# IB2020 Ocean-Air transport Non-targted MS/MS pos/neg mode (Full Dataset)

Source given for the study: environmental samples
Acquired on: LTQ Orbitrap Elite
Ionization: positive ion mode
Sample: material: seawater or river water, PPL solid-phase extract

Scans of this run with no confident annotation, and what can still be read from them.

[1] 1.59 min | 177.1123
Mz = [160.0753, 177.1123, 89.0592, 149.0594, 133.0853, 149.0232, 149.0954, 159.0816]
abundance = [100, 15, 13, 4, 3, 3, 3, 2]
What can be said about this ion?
Tentative composition C8H17O4+.

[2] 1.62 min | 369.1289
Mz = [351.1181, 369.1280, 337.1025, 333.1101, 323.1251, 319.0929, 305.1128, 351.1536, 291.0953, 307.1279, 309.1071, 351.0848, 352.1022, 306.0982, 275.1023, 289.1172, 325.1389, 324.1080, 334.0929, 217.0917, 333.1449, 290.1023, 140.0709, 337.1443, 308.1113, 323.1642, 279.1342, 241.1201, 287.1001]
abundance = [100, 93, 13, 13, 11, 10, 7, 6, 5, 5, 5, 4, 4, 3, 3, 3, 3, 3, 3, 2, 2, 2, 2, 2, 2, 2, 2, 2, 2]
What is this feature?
Likely formula C16H20N2O8 ([M+H]+, ion C16H21N2O8+).

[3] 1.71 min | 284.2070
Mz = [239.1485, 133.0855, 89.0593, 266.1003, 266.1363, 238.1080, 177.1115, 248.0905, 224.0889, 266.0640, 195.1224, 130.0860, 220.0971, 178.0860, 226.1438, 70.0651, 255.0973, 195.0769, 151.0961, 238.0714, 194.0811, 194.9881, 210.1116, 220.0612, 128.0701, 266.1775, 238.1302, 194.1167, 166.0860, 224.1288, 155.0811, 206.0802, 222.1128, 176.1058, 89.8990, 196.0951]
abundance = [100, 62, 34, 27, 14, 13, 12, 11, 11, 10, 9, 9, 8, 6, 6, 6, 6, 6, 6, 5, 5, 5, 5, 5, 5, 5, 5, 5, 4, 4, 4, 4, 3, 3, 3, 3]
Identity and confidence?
Likely formula C12H26O6 ([M+NH4]+, ion C12H30NO6+). Likely class: Organooxygen compounds.
Ranked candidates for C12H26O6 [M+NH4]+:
  0.41 3,6,9,12,15-Pentaoxaheptadecan-1-ol, CCOCCOCCOCCOCCOCCO
  0.59 none of these

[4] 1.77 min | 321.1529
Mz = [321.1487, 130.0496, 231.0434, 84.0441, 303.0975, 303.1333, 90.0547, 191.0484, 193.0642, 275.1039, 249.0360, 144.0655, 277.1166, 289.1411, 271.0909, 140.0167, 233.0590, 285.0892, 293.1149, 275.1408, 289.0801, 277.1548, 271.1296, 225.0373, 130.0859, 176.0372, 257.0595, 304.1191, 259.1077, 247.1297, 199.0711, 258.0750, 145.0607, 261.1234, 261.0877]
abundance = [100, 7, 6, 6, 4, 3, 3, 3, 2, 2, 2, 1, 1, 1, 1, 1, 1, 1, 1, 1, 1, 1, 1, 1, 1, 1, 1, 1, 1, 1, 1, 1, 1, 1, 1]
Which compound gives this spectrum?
By mass alone: 145.0607 C5H9N2O3+, 144.0655 C6H10NO3+, 130.0859 C6H12NO2+, 130.0496 C5H8NO3+, 90.0547 C3H8NO2+, 84.0441 C4H6NO+. Commonly read as 84.0441 (glutamate or glutamine fragment), though other structures fit.

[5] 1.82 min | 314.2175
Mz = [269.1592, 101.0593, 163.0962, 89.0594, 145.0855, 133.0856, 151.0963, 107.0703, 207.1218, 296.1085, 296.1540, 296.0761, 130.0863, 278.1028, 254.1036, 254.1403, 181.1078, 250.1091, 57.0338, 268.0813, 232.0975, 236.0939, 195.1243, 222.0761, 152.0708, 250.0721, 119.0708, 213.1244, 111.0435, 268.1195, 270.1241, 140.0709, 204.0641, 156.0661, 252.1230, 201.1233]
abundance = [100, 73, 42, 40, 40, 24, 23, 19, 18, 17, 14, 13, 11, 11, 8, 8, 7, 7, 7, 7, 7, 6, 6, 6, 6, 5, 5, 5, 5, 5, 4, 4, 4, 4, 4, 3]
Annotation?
Likely formula C13H28O7 ([M+NH4]+, ion C13H32NO7+).

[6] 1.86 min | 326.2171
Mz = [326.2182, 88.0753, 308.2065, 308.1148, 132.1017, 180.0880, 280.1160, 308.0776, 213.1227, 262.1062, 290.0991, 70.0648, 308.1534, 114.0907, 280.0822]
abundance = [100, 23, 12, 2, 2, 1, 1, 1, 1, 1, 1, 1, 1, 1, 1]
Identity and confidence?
Likely formula C14H31NO7 ([M+H]+, ion C14H32NO7+).
Ranked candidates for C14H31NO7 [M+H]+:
  0.49 OCCNCCOCCOCCOCCOCCOCCO
  0.04 OCCOCCOCCOCCOCCN(CCO)CCO (in silico)
  0.47 none of these

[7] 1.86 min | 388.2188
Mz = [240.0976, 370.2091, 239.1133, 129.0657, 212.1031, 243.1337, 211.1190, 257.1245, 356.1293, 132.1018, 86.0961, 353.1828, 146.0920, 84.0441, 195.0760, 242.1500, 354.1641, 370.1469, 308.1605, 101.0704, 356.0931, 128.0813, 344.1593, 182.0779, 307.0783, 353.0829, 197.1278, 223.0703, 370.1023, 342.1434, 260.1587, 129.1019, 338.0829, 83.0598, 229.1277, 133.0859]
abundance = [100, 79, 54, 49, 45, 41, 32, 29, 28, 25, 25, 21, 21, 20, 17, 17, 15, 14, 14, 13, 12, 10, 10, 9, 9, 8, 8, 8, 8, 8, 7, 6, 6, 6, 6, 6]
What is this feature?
Tentatively Gln-Gln-Ile, CCC(C)C(NC(=O)C(CCC(N)=O)NC(=O)C(N)CCC(N)=O)C(=O)O or a related isomer (C16H29N5O6, [M+H]+).
Ranked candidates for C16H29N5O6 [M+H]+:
  0.28 Gln-Gln-Leu, CC(C)CC(NC(=O)C(CCC(N)=O)NC(=O)C(N)CCC(N)=O)C(=O)O
  0.15 Gln-Gln-Ile, CCC(C)C(NC(=O)C(CCC(N)=O)NC(=O)C(N)CCC(N)=O)C(=O)O
  0.57 none of these

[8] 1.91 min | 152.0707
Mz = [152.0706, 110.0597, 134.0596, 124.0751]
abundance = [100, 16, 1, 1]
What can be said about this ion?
[M+H]+ of C8H9NO2, probably Acetaminophen, CC(=O)Nc1ccc(O)cc1.
Ranked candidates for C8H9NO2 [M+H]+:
  0.89 Acetaminophen, CC(=O)Nc1ccc(O)cc1
  0.11 none of these

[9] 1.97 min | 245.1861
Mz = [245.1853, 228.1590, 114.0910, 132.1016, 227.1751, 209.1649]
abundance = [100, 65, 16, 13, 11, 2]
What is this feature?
[M+H]+ of C12H24N2O3, probably N-(6-aminohexanoyl)-6-aminohexanoic acid, NCCCCCC(=O)NCCCCCC(=O)O. Likely class: Fatty Acyls.
Ranked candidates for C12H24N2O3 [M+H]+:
  0.74 N-(6-aminohexanoyl)-6-aminohexanoic acid, NCCCCCC(=O)NCCCCCC(=O)O
  0.26 none of these

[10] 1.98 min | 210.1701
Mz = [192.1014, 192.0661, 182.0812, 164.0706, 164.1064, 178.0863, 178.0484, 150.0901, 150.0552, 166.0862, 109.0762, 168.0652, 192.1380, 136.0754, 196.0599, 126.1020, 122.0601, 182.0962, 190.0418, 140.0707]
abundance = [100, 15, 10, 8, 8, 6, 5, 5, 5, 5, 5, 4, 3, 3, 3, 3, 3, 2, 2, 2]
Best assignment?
Tentative composition C9H24NO4+. This ion alone may not settle the call.

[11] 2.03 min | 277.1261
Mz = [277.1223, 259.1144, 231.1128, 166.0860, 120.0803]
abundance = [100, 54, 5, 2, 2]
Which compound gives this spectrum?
Candidate ion formulas, none certain: C16H21O2S+ (50% of fragment height). Top candidate: [M+H]+ of C16H20O2S. Precursor loses H2O to 259.1144.

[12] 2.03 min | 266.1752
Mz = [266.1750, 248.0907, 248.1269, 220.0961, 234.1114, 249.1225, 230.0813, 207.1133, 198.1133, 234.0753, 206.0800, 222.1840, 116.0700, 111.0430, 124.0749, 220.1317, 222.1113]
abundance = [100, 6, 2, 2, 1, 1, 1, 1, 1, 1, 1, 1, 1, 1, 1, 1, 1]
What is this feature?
Tentative composition C15H24NO3+. This scan alone may not settle the call.

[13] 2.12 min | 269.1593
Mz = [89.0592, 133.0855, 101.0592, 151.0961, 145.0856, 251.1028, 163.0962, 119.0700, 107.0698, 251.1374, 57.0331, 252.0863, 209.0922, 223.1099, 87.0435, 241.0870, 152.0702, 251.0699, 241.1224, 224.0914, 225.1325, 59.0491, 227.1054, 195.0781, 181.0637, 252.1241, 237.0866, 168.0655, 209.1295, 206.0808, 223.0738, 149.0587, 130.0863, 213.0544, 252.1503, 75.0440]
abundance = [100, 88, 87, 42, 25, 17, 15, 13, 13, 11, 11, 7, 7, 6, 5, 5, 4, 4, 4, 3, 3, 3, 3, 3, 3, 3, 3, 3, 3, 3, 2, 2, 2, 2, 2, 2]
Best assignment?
Candidate ion formulas, none certain: C11H25O7+ (69% of fragment height). Top candidate: [M+H]+ of C11H24O7. By mass alone: 163.0962 C7H15O4+, 151.0961 C6H15O4+, 133.0855 C6H13O3+, 119.0700 C5H11O3+, 107.0698 C4H11O3+, 89.0592 C4H9O2+, 57.0331 C3H5O+. Commonly read as 133.0855 (polyethylene glycol unit), 89.0592 (polyethylene glycol unit), though other structures fit.

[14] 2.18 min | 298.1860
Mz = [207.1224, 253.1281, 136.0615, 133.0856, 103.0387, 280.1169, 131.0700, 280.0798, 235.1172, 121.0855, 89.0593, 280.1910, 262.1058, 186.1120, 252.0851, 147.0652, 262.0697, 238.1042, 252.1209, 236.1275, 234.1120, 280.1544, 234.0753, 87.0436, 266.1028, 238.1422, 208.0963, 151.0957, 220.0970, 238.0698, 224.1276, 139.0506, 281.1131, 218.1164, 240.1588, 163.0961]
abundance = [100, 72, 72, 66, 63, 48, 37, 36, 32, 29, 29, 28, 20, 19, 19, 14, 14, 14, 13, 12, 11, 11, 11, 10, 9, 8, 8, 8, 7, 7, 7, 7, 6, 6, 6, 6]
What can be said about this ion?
Likely formula C12H24O7 ([M+NH4]+, ion C12H28NO7+).
Ranked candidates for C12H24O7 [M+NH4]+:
  0.26 CCOC(=O)COCCOCCOCCOCCO
  0.74 none of these

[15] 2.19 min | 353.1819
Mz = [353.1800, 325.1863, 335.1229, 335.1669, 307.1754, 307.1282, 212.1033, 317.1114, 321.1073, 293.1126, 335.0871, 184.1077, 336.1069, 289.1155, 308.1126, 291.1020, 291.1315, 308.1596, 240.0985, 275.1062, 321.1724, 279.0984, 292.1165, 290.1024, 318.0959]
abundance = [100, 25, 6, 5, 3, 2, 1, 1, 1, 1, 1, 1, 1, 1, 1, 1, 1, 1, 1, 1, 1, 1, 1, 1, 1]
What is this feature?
Ion formula C16H25N4O5+; adduct and structure open. This scan alone may not settle the call.

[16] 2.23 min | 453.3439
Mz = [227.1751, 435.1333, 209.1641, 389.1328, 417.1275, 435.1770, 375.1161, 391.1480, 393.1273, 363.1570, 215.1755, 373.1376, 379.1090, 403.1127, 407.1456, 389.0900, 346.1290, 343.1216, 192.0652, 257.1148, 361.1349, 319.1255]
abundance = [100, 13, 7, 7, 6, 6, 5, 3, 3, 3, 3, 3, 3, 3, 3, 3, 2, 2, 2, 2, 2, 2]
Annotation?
Tentative composition C24H45N4O4+. This scan alone may not settle the call.
